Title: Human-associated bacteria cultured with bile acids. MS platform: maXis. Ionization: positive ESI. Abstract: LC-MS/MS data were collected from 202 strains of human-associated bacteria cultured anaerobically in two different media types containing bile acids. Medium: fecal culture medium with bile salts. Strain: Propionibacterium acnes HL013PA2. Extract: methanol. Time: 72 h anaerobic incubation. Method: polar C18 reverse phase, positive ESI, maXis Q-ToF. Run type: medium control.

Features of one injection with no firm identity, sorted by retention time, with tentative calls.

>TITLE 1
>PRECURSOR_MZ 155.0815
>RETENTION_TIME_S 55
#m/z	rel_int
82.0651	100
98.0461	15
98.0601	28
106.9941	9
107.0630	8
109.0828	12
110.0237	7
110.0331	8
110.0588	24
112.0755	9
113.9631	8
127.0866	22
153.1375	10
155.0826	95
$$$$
Likely formula C7H10N2O2 ([M+H]+, ion C7H11N2O2+). Estimated probability 0.82.
Candidates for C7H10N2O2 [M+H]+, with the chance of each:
  Cyclo-prolylglycine, O=C1NCC(=O)N2CCCC12 17%
  1,3,6,7,8,8a-hexahydroimidazo[1,2-a]pyridine-2,5-dione, O=C1CN2C(=O)CCCC2N1 7%
  CC1C(=O)NC2CCC(=O)N21 4%
  none of these 72%

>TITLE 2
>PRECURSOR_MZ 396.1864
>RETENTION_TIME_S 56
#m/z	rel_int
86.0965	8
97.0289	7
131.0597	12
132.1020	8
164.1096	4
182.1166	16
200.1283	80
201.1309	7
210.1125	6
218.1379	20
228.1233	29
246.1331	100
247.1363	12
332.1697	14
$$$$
Likely formula C16H29NO10 ([M+H]+, ion C16H30NO10+). Estimated probability 0.80.

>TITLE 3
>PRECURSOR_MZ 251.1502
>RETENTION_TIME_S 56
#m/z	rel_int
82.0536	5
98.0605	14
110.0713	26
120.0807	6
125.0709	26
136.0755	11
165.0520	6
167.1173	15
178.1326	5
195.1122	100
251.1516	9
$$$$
Likely formula C12H18N4O2 ([M+H]+, ion C12H19N4O2+). Class: Carboxylic acids and derivatives. A better scan would help confirm this. Estimated probability 0.80.
Candidates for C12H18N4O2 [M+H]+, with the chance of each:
  Cyclo(histidyl-leucyl), CC(C)CC1NC(=O)C(Cc2cnc[nH]2)NC1=O 30%
  none of these 70%

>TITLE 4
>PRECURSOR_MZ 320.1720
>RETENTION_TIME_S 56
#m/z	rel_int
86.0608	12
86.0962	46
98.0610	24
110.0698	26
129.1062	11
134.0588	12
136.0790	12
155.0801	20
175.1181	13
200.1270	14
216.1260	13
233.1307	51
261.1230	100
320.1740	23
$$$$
Best ion formula, uncertain: C15H22N5O3+. Estimated probability 0.53.
Candidates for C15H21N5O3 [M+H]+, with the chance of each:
  N=C(N)NCCCC1NC(=O)C(Cc2ccc(O)cc2)NC1=O 22%
  none of these 78%

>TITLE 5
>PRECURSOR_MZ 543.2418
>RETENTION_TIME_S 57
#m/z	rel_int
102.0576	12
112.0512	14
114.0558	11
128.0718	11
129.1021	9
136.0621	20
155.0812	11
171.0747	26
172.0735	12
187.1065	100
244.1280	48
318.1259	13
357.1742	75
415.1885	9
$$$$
Likely formula C22H34N6O10 ([M+H]+, ion C22H35N6O10+). A better scan would help confirm this. Estimated probability 0.78.

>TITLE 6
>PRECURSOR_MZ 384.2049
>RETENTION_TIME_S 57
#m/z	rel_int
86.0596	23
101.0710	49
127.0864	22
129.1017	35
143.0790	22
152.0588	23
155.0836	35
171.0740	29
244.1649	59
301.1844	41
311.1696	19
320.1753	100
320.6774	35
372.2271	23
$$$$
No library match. No formula scored well. Fragments with one fitting formula: 101.0710 C4H9N2O+, 86.0596 C4H8NO+.

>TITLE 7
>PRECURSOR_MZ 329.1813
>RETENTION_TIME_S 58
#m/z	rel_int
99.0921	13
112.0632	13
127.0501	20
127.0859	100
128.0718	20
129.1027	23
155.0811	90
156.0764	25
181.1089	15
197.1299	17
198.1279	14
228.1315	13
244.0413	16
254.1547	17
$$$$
Best ion formula, uncertain: C14H25N4O5+. A better scan would help confirm this. Estimated probability 0.83.

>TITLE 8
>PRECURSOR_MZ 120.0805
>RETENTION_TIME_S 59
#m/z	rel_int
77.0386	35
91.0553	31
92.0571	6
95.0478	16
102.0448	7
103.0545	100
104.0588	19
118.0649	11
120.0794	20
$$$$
The ion is C8H10N+. A better scan would help confirm this. Estimated probability 0.98.

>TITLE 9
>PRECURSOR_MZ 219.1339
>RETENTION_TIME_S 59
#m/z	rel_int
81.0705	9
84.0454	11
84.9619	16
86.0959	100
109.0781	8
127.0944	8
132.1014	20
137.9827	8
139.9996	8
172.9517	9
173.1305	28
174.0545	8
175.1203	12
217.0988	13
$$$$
Likely formula C9H18N2O4 ([M+H]+, ion C9H19N2O4+). Class: Carboxylic acids and derivatives. Estimated probability 0.82.
Candidates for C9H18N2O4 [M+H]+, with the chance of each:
  Serylleucine, CC(C)CC(NC(=O)C(N)CO)C(=O)O 7%
  CC(C)CC(NC(=O)C(O)CN)C(=O)O 4%
  none of these 89%

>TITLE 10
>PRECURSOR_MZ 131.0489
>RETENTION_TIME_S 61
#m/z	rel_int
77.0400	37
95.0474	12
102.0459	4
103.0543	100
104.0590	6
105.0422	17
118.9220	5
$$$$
The ion is C9H7O+. A better scan would help confirm this. Estimated probability 0.98.

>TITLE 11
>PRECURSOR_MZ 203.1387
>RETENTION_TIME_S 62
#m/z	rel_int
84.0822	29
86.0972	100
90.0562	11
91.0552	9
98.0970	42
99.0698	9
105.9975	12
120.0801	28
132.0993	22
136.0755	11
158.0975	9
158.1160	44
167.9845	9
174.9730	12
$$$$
Best ion formula, uncertain: C9H19N2O3+. Estimated probability 0.55.
Candidates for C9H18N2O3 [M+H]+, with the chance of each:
  Ala-Ile, CCC(C)C(NC(=O)C(C)N)C(=O)O 7%
  Ala-Leu, CC(C)CC(NC(=O)C(C)N)C(=O)O 4%
  none of these 89%

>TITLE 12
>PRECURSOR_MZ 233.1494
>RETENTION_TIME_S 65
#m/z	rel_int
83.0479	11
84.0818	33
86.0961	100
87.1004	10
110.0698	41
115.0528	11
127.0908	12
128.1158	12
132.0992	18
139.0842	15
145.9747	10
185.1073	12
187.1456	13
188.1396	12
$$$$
Best ion formula, uncertain: C10H21N2O4+.

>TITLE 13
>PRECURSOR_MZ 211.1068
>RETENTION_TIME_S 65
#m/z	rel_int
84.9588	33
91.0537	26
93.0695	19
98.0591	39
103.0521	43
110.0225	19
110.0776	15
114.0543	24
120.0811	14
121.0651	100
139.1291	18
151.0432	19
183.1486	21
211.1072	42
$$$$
Likely formula C10H14N2O3 ([M+H]+, ion C10H15N2O3+). A better scan would help confirm this. Estimated probability 0.78.

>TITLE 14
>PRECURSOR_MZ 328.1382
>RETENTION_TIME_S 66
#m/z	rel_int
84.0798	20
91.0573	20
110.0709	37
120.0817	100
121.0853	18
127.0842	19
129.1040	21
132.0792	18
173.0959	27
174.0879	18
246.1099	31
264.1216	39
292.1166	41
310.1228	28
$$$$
Best ion formula, uncertain: C15H22NO7+.

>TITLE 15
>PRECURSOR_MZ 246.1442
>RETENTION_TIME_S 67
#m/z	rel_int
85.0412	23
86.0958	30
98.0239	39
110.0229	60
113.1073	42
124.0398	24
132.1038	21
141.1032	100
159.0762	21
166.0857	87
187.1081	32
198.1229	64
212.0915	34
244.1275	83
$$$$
The ion is C10H20N3O4+. A better scan would help confirm this.

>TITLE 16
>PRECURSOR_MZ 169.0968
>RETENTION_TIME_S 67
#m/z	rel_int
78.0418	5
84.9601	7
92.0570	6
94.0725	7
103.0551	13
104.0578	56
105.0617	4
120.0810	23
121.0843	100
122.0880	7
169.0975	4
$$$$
Best ion formula, uncertain: C8H13N2O2+. Some main peaks are unassigned, so the spectrum may be mixed.

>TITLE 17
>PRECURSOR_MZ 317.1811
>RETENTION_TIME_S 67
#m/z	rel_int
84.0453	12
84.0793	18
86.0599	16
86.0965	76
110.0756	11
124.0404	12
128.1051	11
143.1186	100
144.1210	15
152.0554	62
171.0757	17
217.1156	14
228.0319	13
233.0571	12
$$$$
Likely formula C13H24N4O5 ([M+H]+, ion C13H25N4O5+). A better scan would help confirm this. Estimated probability 0.75.
Candidates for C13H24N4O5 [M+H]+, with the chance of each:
  Gly-Leu-Gln, CC(C)CC(NC(=O)CN)C(=O)NC(CCC(N)=O)C(=O)O 12%
  Gly-Ile-Gln, CCC(C)C(NC(=O)CN)C(=O)NC(CCC(N)=O)C(=O)O 9%
  none of these 79%

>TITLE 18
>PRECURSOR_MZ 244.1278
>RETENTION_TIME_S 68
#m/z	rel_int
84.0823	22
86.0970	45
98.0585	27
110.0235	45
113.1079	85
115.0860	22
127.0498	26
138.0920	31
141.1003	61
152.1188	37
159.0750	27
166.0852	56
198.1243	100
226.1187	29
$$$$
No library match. No formula scored well. Losses from the precursor: C5H7NO3 to 115.0860. Fragments with one fitting formula: 127.0498 C5H7N2O2+, 115.0860 C5H11N2O+, 113.1079 C6H13N2+, 110.0235 C5H4NO2+, 86.0970 C5H12N+. Possible markers: 86.0970 (leucine or isoleucine immonium).

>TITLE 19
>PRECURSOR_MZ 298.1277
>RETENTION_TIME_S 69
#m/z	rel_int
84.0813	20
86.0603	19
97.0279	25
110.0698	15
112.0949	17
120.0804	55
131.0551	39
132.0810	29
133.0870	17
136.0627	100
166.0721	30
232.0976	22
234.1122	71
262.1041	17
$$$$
Best ion formula, uncertain: C14H20NO6+. A better scan would help confirm this.

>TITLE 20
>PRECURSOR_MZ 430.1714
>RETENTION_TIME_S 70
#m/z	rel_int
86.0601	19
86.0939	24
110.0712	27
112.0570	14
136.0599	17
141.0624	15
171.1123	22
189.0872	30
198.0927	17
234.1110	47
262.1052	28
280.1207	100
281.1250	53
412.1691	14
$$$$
The ion is C19H28NO10+. A better scan would help confirm this.

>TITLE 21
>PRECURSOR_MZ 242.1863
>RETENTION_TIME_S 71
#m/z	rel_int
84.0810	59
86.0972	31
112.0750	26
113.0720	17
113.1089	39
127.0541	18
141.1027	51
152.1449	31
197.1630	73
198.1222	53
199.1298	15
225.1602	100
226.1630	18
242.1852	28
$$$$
Best ion formula, uncertain: C12H24N3O2+. Estimated probability 0.72.
Candidates, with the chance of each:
  3-(4-aminobutyl)-6-(2-methylpropyl)piperazine-2,5-dione, CC(C)CC1NC(=O)C(CCCCN)NC1=O as [M+H]+ 21%
  3-(4-aminobutyl)-6-[(2S)-butan-2-yl]piperazine-2,5-dione, CCC(C)C1NC(=O)C(CCCCN)NC1=O as [M+H]+ (in silico) 3%
  H-Lys-Leu-OH, CC(C)CC(NC(=O)C(N)CCCCN)C(=O)O as [M+H-H2O]+ 3%
  none of these 73%

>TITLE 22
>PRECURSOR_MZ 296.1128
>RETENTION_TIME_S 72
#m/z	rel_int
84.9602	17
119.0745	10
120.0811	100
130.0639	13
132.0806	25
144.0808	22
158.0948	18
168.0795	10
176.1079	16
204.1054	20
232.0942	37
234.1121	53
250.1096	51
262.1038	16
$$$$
Likely formula C14H17NO6 ([M+H]+, ion C14H18NO6+). A better scan would help confirm this. Estimated probability 0.88.
Candidates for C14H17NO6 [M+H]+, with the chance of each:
  2-[[(1R)-1-carboxy-2-phenylethyl]amino]pentanedioic acid, O=C(O)CCC(NC(Cc1ccccc1)C(=O)O)C(=O)O 22%
  none of these 78%

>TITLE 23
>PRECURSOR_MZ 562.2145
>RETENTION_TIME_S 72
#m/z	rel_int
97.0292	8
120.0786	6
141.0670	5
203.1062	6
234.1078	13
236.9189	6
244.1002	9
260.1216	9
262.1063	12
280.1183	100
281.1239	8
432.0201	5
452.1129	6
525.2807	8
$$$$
Best ion formula, uncertain: C24H36NO14+. A better scan would help confirm this. Estimated probability 0.64.

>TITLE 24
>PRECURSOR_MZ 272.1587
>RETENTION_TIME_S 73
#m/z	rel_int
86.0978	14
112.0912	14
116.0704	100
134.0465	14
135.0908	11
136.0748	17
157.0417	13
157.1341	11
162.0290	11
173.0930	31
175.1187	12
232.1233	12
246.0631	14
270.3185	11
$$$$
Best ion formula, uncertain: C12H22N3O4+. A better scan would help confirm this. Estimated probability 0.69.
Candidates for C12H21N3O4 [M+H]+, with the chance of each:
  Pro-Gly-Val, CC(C)C(NC(=O)CNC(=O)C1CCCN1)C(=O)O 14%
  Gly-Pro-Val, CC(C)C(NC(=O)C1CCCN1C(=O)CN)C(=O)O 3%
  none of these 83%

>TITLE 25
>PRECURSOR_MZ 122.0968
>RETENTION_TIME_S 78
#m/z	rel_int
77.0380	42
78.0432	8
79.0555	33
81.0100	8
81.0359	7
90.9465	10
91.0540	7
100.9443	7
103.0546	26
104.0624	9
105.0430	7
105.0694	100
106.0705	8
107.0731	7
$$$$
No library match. No formula scored well. Losses from the precursor: NH3 to 105.0694, C2H7N to 77.0380. Fragments with one fitting formula: 105.0694 C8H9+, 91.0540 C7H7+, 77.0380 C6H5+.

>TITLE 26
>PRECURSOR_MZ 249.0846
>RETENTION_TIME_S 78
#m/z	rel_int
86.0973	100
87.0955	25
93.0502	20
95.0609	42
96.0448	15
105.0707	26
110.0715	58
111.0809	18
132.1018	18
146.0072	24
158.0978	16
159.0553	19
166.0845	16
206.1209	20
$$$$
Best ion formula, uncertain: C10H14N2NaO4+.

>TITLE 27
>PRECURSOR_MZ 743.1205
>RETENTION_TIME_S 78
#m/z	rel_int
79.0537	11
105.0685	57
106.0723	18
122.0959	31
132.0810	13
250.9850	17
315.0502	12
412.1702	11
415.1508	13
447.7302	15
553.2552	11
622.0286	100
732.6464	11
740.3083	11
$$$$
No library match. No formula scored well. Fragments with one fitting formula: 132.0810 C9H10N+, 122.0959 C8H12N+, 79.0537 C6H7+.

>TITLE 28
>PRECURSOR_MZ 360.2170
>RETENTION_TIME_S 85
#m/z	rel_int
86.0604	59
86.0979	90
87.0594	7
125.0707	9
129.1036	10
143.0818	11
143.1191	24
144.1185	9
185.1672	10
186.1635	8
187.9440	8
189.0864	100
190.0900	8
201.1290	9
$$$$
Best ion formula, uncertain: C21H30NO4+. A better scan would help confirm this. Some main peaks are unassigned, so the spectrum may be mixed.

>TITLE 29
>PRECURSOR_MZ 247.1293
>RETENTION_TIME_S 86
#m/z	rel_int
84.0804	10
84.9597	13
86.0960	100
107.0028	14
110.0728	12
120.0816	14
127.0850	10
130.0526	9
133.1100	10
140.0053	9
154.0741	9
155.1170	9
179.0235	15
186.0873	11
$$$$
Best ion formula, uncertain: C10H19N2O5+. Estimated probability 0.53.
Candidates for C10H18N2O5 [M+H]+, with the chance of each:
  Leu-Asp, CC(C)CC(N)C(=O)NC(CC(=O)O)C(=O)O 7%
  Ile-Asp, CCC(C)C(N)C(=O)NC(CC(=O)O)C(=O)O 6%
  aspartylleucine, CC(C)CC(NC(=O)C(N)CC(=O)O)C(=O)O 3%
  none of these 84%
